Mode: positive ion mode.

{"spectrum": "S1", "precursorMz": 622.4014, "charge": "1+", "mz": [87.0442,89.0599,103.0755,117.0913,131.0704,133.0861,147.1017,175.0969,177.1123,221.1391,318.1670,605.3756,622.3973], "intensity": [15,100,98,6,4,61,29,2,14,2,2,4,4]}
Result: [M+NH4]+ of C27H56O14; best candidate, uncertain: COCCOCCOCCOCCOCCOCCOCCOCCOCCOCCOCCOCCOCCO. Class: Organooxygen compounds. Confidence 0.65. Retention time: 5.0 min.
Annotated peaks: 87.0442 C4H7O2+; 89.0599 C4H9O2+; 103.0755 C5H11O2+; 117.0913 C6H13O2+; 133.0861 C6H13O3+; 147.1017 C7H15O3+; 177.1123 C8H17O4+; 605.3756 C27H57O14+ (NH3 lost); 622.3973 precursor
Chance of each structure for C27H56O14 [M+NH4]+: COCCOCCOCCOCCOCCOCCOCCOCCOCCOCCOCCOCCOCCO: 65%; other: 35%

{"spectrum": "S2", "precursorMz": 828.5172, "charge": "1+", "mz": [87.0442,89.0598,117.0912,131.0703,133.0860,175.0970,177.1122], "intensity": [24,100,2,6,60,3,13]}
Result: Likely OCCOCCOCCOCCOCCOCCOCCOCCOCCOCCOCCOCCOCCOCCOCCOCCOCCOCCO (C36H74O19, [M+NH4]+). Class: Organooxygen compounds. Confidence 0.70. Retention time: 5.0 min.
Annotated peaks: 87.0442 C4H7O2+; 89.0598 C4H9O2+ (*CCOCCO); 131.0703 C6H11O3+; 133.0860 C6H13O3+ (*CCOCCOCCO); 177.1122 C8H17O4+ (*CCOCCOCCOCCO)
Chance of each structure for C36H74O19 [M+NH4]+: OCCOCCOCCOCCOCCOCCOCCOCCOCCOCCOCCOCCOCCOCCOCCOCCOCCOCCO: 70%; other: 30%

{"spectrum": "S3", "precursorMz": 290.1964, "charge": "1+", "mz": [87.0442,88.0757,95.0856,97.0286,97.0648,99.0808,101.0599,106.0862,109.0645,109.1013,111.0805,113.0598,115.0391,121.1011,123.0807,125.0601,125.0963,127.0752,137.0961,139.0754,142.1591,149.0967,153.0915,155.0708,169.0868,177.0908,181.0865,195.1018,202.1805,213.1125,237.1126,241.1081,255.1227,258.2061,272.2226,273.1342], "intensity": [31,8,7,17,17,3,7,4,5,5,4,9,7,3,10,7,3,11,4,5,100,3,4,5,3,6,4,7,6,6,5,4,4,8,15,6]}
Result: Ion formula probably C14H28NO5+. Confidence 0.89. Retention time: 5.0 min.
Annotated peaks: 87.0442 C4H7O2+; 88.0757 C4H10NO+; 95.0856 C7H11+; 97.0286 C5H5O2+; 97.0648 C6H9O+; 101.0599 C5H9O2+; 106.0862 C4H12NO2+; 109.0645 C7H9O+; 109.1013 C8H13+; 111.0805 C7H11O+; 113.0598 C6H9O2+; 115.0391 C5H7O3+; 123.0807 C8H11O+; 125.0601 C7H9O2+; 127.0752 C7H11O2+; 139.0754 C8H11O2+; 142.1591 C9H20N+; 153.0915 C9H13O2+; 155.0708 C8H11O3+; 177.0908 C11H13O2+; 195.1018 C11H15O3+ (C3H13NO2 lost); 202.1805 C11H24NO2+ (C3H4O3 lost); 213.1125 C11H17O4+ (C3H11NO lost)

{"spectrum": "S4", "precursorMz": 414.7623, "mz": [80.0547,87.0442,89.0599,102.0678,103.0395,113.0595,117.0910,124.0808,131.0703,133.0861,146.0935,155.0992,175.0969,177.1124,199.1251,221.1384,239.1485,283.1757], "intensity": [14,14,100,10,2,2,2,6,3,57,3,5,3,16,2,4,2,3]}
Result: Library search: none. No confident formula. By mass alone: 133.0861 C6H13O3+, 89.0599 C4H9O2+, 87.0442 C4H7O2+. Often a marker: 133.0861 (polyethylene glycol unit), 89.0599 (polyethylene glycol unit); isomers are possible. Retention time: 5.0 min.

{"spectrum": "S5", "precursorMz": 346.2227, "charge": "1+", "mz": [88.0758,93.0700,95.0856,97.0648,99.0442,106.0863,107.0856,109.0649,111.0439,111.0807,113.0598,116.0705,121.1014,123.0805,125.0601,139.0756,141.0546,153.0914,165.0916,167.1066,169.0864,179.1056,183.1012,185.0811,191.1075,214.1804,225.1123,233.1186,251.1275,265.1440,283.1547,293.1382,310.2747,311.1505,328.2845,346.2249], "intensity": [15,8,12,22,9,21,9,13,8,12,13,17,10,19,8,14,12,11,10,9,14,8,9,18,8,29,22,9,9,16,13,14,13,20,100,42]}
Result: Ion formula probably C17H32NO6+. Confidence 0.56. Retention time: 5.0 min.
Annotated peaks: 88.0758 C4H10NO+; 93.0700 C7H9+; 95.0856 C7H11+; 97.0648 C6H9O+; 99.0442 C5H7O2+; 106.0863 C4H12NO2+; 107.0856 C8H11+; 109.0649 C7H9O+; 111.0439 C6H7O2+; 111.0807 C7H11O+; 113.0598 C6H9O2+; 116.0705 C5H10NO2+; 121.1014 C9H13+; 123.0805 C8H11O+; 125.0601 C7H9O2+; 139.0756 C8H11O2+; 141.0546 C7H9O3+; 153.0914 C9H13O2+; 165.0916 C10H13O2+; 167.1066 C10H15O2+; 169.0864 C9H13O3+; 183.1012 C10H15O3+; 185.0811 C9H13O4+; 214.1804 C12H24NO2+; 251.1275 C14H19O4+ (C3H13NO2 lost); 265.1440 C15H21O4+ (C2H11NO2 lost); 283.1547 C15H23O5+ (C2H9NO lost); 346.2249 precursor

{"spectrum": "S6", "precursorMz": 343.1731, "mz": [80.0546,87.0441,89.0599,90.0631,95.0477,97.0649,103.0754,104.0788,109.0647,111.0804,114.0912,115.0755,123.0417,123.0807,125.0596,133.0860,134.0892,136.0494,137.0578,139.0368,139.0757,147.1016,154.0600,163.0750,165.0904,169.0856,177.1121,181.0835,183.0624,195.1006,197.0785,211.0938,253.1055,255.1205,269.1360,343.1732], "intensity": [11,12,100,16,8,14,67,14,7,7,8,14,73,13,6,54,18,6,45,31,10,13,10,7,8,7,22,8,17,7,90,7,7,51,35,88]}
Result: Likely formula C15H28O7 ([M+Na]+, ion C15H28NaO7+). This scan alone may not settle the call. Confidence 0.71. Retention time: 5.0 min.
Annotated peaks: 87.0441 C4H7O2+; 89.0599 C4H9O2+; 95.0477 C4H8NaO+; 97.0649 C6H9O+; 103.0754 C5H11O2+; 109.0647 C7H9O+; 111.0804 C7H11O+; 115.0755 C6H11O2+; 123.0417 C5H8NaO2+; 123.0807 C8H11O+; 125.0596 C7H9O2+; 133.0860 C6H13O3+; 137.0578 C6H10NaO2+; 139.0368 C5H8NaO3+; 139.0757 C8H11O2+; 147.1016 C7H15O3+; 163.0750 C10H11O2+; 165.0904 C10H13O2+; 169.0856 C9H13O3+; 177.1121 C8H17O4+; 181.0835 C8H14NaO3+; 183.0624 C7H12NaO4+; 197.0785 C8H14NaO4+; 211.0938 C9H16NaO4+; 253.1055 C11H18NaO5+ (C4H10O2 lost); 255.1205 C11H20NaO5+ (C4H8O2 lost); 269.1360 C12H22NaO5+ (C3H6O2 lost); 343.1732 precursor

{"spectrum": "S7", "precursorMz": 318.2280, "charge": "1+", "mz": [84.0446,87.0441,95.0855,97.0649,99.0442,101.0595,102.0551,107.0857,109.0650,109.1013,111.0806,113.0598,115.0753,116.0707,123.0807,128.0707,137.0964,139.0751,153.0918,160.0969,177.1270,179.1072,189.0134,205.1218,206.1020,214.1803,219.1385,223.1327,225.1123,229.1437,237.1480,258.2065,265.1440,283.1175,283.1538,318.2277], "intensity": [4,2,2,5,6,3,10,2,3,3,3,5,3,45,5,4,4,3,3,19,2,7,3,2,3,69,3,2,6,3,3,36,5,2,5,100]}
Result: Ion formula probably C16H32NO5+. Confidence 0.57. Retention time: 5.1 min.
Annotated peaks: 84.0446 C4H6NO+; 97.0649 C6H9O+; 99.0442 C5H7O2+; 102.0551 C4H8NO2+; 109.0650 C7H9O+; 113.0598 C6H9O2+; 115.0753 C6H11O2+; 116.0707 C5H10NO2+; 123.0807 C8H11O+; 128.0707 C6H10NO2+; 137.0964 C9H13O+; 153.0918 C9H13O2+; 160.0969 C7H14NO3+; 206.1020 C8H16NO5+; 214.1803 C12H24NO2+; 258.2065 C14H28NO3+ (C2H4O2 lost); 318.2277 precursor

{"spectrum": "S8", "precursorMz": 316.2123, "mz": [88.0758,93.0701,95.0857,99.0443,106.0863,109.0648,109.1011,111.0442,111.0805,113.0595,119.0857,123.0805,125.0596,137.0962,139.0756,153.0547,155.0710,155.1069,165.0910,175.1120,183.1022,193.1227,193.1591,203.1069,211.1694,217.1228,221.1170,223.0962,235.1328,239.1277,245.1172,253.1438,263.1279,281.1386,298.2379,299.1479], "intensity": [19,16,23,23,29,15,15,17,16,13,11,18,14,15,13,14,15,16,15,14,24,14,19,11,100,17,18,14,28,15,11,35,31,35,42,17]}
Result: Ion formula probably C16H30NO5+. Confidence 0.85. Retention time: 5.1 min.
Annotated peaks: 88.0758 C4H10NO+; 93.0701 C7H9+; 95.0857 C7H11+; 99.0443 C5H7O2+; 106.0863 C4H12NO2+; 109.0648 C7H9O+; 109.1011 C8H13+; 111.0442 C6H7O2+; 111.0805 C7H11O+; 113.0595 C6H9O2+; 119.0857 C9H11+; 123.0805 C8H11O+; 125.0596 C7H9O2+; 137.0962 C9H13O+; 139.0756 C8H11O2+; 153.0547 C8H9O3+; 155.0710 C8H11O3+; 155.1069 C9H15O2+; 165.0910 C10H13O2+; 183.1022 C10H15O3+; 193.1591 C13H21O+; 203.1069 C13H15O2+; 211.1694 C13H23O2+; 217.1228 C14H17O2+ (C2H13NO3 lost); 221.1170 C13H17O3+ (C3H13NO2 lost); 235.1328 C14H19O3+ (C2H11NO2 lost); 239.1277 C13H19O4+ (C3H11NO lost); 253.1438 C14H21O4+ (C2H9NO lost)
Chance of each structure for C16H26O5 [M+NH4]+: Artemether, COC1OC2OC3(C)CCC4C(C)CCC(C1C)C24OO3: 24%; other: 76%

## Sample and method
Source given for the study: Ocean Environmental Samples
Mass spectrometer: Q Exactive
Study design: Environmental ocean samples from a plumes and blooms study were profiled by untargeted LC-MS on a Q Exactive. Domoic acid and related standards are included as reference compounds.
Run details: method: Q Exactive LC-MS
Project: 220420 PlumesBlooms EnvMetabOrbi
